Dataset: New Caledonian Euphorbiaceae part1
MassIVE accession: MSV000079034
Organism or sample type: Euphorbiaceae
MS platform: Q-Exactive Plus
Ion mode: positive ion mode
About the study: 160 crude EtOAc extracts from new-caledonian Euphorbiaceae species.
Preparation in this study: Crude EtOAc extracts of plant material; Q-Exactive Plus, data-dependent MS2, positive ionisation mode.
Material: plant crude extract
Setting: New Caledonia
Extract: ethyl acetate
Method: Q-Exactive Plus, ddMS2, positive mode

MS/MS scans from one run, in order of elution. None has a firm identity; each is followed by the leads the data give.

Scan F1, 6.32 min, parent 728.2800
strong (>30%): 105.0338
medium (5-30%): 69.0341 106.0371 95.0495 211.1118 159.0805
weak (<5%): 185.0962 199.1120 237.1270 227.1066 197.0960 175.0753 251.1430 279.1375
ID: Fragments with one fitting formula: 95.0495 C6H7O+, 69.0341 C4H5O+. Formula: undetermined. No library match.

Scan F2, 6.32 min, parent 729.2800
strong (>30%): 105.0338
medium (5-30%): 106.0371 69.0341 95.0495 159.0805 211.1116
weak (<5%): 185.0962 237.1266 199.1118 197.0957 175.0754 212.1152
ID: Fragments with one fitting formula: 95.0495 C6H7O+, 69.0341 C4H5O+. Formula: undetermined. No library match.

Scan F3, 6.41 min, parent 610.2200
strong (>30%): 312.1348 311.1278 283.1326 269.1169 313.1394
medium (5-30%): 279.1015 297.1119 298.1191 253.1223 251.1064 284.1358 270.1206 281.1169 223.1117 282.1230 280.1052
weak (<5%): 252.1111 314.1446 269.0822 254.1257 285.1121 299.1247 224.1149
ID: Formula: undetermined. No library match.

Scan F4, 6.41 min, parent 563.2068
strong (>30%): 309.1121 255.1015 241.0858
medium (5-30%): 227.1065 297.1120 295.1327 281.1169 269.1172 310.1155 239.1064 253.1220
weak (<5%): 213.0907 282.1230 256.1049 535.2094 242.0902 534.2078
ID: Formula: undetermined. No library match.

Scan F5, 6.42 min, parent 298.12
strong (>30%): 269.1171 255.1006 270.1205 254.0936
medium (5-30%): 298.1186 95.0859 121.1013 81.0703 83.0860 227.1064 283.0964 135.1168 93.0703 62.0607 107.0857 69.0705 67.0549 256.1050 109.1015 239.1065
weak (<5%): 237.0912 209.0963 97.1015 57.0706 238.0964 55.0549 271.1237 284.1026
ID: Likely metal adduct ion.

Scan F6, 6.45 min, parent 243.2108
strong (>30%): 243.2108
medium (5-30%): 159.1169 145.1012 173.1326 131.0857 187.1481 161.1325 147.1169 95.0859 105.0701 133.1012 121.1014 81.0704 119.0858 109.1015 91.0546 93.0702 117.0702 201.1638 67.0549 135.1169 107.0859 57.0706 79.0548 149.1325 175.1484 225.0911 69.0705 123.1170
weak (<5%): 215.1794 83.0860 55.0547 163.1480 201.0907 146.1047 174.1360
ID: Fragments with one fitting formula: 173.1326 C13H17+, 163.1480 C12H19+, 161.1325 C12H17+, 159.1169 C12H15+, 149.1325 C11H17+, 147.1169 C11H15+, 145.1012 C11H13+, 135.1169 C10H15+, 133.1012 C10H13+, 131.0857 C10H11+, 123.1170 C9H15+, 121.1014 C9H13+, 119.0858 C9H11+, 117.0702 C9H9+, 109.1015 C8H13+, 107.0859 C8H11+, 105.0701 C8H9+, 95.0859 C7H11+, 93.0702 C7H9+, 91.0546 C7H7+, 83.0860 C6H11+, 81.0704 C6H9+, 79.0548 C6H7+, 69.0705 C5H9+, 67.0549 C5H7+, 57.0706 C4H9+, 55.0547 C4H7+. Commonly read as 91.0546 (benzyl or tropylium), though other structures fit. Formula: undetermined. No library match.

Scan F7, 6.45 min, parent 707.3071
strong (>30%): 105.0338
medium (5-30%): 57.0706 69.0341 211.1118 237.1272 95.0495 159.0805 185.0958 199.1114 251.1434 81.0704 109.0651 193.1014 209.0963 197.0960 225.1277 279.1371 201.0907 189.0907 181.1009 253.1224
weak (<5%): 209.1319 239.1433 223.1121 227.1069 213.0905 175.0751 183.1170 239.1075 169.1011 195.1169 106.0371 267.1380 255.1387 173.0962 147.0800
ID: Fragments with one fitting formula: 95.0495 C6H7O+, 81.0704 C6H9+, 69.0341 C4H5O+, 57.0706 C4H9+. Formula: undetermined. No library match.

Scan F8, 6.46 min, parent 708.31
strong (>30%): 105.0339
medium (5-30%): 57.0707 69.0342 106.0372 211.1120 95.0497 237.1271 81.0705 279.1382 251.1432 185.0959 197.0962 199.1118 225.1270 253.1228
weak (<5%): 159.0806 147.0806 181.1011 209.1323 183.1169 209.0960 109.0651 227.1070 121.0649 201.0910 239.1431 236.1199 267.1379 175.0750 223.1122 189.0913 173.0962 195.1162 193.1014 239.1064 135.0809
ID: Fragments with one fitting formula: 95.0497 C6H7O+, 81.0705 C6H9+, 69.0342 C4H5O+, 57.0707 C4H9+. Formula: undetermined. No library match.

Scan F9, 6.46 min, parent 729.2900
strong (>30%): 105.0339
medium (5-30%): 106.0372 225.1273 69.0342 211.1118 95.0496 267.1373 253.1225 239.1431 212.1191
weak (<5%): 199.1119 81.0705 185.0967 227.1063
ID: Fragments with one fitting formula: 95.0496 C6H7O+, 69.0342 C4H5O+. Formula: undetermined. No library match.

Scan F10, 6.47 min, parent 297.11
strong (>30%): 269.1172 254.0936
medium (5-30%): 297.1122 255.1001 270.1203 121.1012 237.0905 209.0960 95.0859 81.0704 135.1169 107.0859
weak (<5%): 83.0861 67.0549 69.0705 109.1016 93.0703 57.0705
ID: Fragments with one fitting formula: 135.1169 C10H15+, 121.1012 C9H13+, 107.0859 C8H11+, 95.0859 C7H11+, 81.0704 C6H9+. Formula: undetermined. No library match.

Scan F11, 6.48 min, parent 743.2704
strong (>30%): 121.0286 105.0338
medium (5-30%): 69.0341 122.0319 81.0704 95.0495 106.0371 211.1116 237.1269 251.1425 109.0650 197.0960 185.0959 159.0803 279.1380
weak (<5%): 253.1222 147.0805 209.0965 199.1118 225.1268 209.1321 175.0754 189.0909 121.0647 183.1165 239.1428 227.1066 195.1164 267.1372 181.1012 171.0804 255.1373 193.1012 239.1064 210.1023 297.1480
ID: Fragments with one fitting formula: 95.0495 C6H7O+, 81.0704 C6H9+, 69.0341 C4H5O+. Formula: undetermined. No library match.

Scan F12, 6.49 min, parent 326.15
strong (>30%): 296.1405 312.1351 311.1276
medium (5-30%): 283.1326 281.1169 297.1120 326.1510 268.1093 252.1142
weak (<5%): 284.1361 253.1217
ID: Formula: undetermined. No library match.

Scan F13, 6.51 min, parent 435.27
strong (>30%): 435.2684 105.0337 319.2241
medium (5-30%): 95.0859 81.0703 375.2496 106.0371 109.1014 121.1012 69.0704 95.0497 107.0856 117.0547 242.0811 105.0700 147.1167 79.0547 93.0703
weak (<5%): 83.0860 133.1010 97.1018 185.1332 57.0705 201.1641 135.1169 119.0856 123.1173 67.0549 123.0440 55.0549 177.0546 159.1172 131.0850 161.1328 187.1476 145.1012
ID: Fragments with one fitting formula: 147.1167 C11H15+, 133.1010 C10H13+, 121.1012 C9H13+, 117.0547 C5H9O3+, 109.1014 C8H13+, 107.0856 C8H11+, 105.0700 C8H9+, 97.1018 C7H13+, 95.0859 C7H11+, 95.0497 C6H7O+, 93.0703 C7H9+, 83.0860 C6H11+, 81.0703 C6H9+, 79.0547 C6H7+, 69.0704 C5H9+, 57.0705 C4H9+. Formula: undetermined. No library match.

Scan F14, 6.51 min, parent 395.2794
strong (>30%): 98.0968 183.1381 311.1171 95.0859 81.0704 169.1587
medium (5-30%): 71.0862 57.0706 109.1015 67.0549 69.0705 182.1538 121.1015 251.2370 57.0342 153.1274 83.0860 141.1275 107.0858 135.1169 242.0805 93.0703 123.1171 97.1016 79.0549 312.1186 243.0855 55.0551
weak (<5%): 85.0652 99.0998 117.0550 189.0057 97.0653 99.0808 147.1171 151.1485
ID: Fragments with one fitting formula: 135.1169 C10H15+, 123.1171 C9H15+, 121.1015 C9H13+, 109.1015 C8H13+, 107.0858 C8H11+, 98.0968 C6H12N+, 97.1016 C7H13+, 95.0859 C7H11+, 93.0703 C7H9+, 83.0860 C6H11+, 81.0704 C6H9+, 79.0549 C6H7+, 71.0862 C5H11+, 69.0705 C5H9+, 67.0549 C5H7+, 57.0706 C4H9+, 57.0342 C3H5O+, 55.0551 C4H7+. Formula: undetermined. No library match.

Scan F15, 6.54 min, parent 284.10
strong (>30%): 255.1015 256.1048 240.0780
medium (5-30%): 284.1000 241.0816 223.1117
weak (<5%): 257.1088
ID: Ion C17H15O4+, likely [M+H]+ of C17H14O4; structure open. The selected precursor is its M+1 isotope peak.

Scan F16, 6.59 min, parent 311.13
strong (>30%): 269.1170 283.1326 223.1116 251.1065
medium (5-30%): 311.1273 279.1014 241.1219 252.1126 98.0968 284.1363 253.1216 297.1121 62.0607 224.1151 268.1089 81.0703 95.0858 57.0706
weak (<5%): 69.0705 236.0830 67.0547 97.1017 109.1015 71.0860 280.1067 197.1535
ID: Fragments with one fitting formula: 98.0968 C6H12N+, 95.0858 C7H11+, 81.0703 C6H9+, 62.0607 C2H8NO+, 57.0706 C4H9+. Formula: undetermined. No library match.
